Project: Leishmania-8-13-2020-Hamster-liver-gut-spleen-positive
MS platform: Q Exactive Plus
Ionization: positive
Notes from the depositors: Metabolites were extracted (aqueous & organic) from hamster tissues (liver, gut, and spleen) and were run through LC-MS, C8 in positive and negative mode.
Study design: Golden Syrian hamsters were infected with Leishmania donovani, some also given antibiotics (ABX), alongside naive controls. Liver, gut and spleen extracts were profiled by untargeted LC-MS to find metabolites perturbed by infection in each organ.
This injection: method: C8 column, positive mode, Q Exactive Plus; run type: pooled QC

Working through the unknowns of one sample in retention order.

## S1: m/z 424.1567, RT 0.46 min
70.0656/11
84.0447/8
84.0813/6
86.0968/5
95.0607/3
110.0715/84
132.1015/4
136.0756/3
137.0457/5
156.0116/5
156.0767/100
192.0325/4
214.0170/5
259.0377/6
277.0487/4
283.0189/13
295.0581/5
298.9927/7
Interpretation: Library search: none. Formula: undetermined. Fragments with one fitting formula: 156.0767 C6H10N3O2+, 110.0715 C5H8N3+, 86.0968 C5H12N+, 84.0813 C5H10N+, 84.0447 C4H6NO+, 70.0656 C4H8N+.

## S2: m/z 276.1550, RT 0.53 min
60.0451/19 <C2H6NO+>
60.0815/15 <C3H10N+>
72.0814/27 <C4H10N+>
84.0449/12 <C4H6NO+ (C7H16N2O4 lost)>
84.0813/19 <C5H10N+ (C6H12N2O5 lost)>
85.0289/100 <C4H5O2+ (C7H17N3O3 lost)>
86.0969/16 <C5H12N+ (C6H10N2O5 lost)>
87.0447/8 <C4H7O2+ (C7H15N3O3 lost)>
87.0555/8 <C3H7N2O+ (C8H15NO4 lost)>
115.0392/8 <C5H7O3+ (C6H15N3O2 lost)>
118.0864/18 <C5H12NO2+ (C6H10N2O3 lost)>
131.0816/39 <C5H11N2O2+ (C6H11NO3 lost)>
154.9414/11
159.0764/35 <C6H11N2O3+ (C5H11NO2 lost)>
172.9524/27
190.9628/9
252.9182/15
270.9288/9
Interpretation: Tentatively Ser-Ala-Val, CC(NC(=O)C(N)CO)C(=O)NC(C(=O)O)C(C)C or a related isomer (C11H21N3O5, [M+H]+).
Chance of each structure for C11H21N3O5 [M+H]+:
  Ser-Ala-Val, CC(NC(=O)C(N)CO)C(=O)NC(C(=O)O)C(C)C: 0.51
  Ala-Ser-Val, CC(N)C(=O)NC(CO)C(=O)NC(C(=O)O)C(C)C: 0.05
  not listed: 0.44

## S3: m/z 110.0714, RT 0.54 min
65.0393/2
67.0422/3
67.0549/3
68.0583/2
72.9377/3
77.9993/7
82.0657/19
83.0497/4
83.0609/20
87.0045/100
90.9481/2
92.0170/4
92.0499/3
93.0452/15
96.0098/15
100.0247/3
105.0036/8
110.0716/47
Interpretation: Composition C5H8N3+; not identified further. Possibly formed in the source.

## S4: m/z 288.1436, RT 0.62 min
60.0562/6
60.0814/11 <C3H10N+>
70.0658/40 <C4H8N+>
72.0814/55 <C4H10N+>
84.0446/9 <C4H6NO+>
84.0813/26 <C5H10N+>
85.0289/100 <C4H5O2+>
86.0969/21 <C5H12N+>
109.0285/16 <C6H5O2+ (C7H17NO4 lost)>
116.0708/8 <C5H10NO2+ (C8H12O4 lost)>
127.0392/25 <C6H7O3+ (C7H15NO3 lost)>
129.1024/14
171.1488/10
175.1189/10
199.1448/10
229.0711/10 <C10H13O6+ (C3H9N lost)>
270.0646/6
288.1439/74 <C13H22NO6+ precursor>
Interpretation: Ion formula probably C13H22NO6+. This scan alone may not settle the call.

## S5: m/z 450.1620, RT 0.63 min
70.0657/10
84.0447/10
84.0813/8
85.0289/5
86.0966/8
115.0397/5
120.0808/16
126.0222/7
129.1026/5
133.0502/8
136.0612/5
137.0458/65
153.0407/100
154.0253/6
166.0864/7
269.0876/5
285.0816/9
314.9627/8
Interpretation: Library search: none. Formula: undetermined. Fragments with one fitting formula: 129.1026 C6H13N2O+, 120.0808 C8H10N+, 86.0966 C5H12N+, 84.0813 C5H10N+, 84.0447 C4H6NO+, 70.0657 C4H8N+.

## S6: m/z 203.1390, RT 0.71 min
58.0658/11 <C3H8N+ (C6H11NO3 lost)>
70.0657/3
72.0814/7 <C4H10N+ (C5H9NO3 lost)>
84.0812/27 <C5H10N+ (C4H9NO3 lost)>
86.0968/8 <C5H12N+ (C4H7NO3 lost)>
112.1123/100 <C7H14N+ (C2H5NO3 lost)>
129.1387/85 <C7H17N2+ (C2H2O3 lost)>
132.1019/2
Interpretation: Ion C9H19N2O3+, likely [M+H]+ of C9H18N2O3; structure open.

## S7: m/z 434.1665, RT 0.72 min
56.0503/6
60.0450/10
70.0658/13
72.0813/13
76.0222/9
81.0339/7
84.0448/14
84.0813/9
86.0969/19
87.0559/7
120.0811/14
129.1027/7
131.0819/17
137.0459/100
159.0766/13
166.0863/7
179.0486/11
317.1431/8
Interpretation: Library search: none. Formula candidates: C19H24N5O7+ 0.21. Fragments with one fitting formula: 159.0766 C6H11N2O3+, 131.0819 C5H11N2O2+, 129.1027 C6H13N2O+, 120.0811 C8H10N+, 87.0559 C3H7N2O+, 86.0969 C5H12N+, 84.0813 C5H10N+, 84.0448 C4H6NO+, 81.0339 C5H5O+, 72.0813 C4H10N+, 70.0658 C4H8N+, 60.0450 C2H6NO+, 56.0503 C3H6N+.

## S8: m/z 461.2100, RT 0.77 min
60.0452/4
72.0813/8 <C4H10N+>
74.0608/5 <C3H8NO+>
84.0451/8 <C4H6NO+>
84.0814/12 <C5H10N+>
86.0971/11 <C5H12N+>
101.0713/4
102.0555/4
107.1246/4
110.0716/13
120.0811/7 <C8H10N+>
129.1024/6 <C6H13N2O+>
131.0817/5 <C5H11N2O2+>
137.0458/6 <C4H9O5+>
156.0768/9
216.0984/4
239.2666/4
242.0996/100 <C9H17NNaO5+>
Interpretation: [2M+Na]+ of C9H17NO5; best candidate, uncertain: pantothenic acid, CC(C)(CO)C(O)C(=O)NCCC(=O)O. Another ion of the same compound would help confirm this.
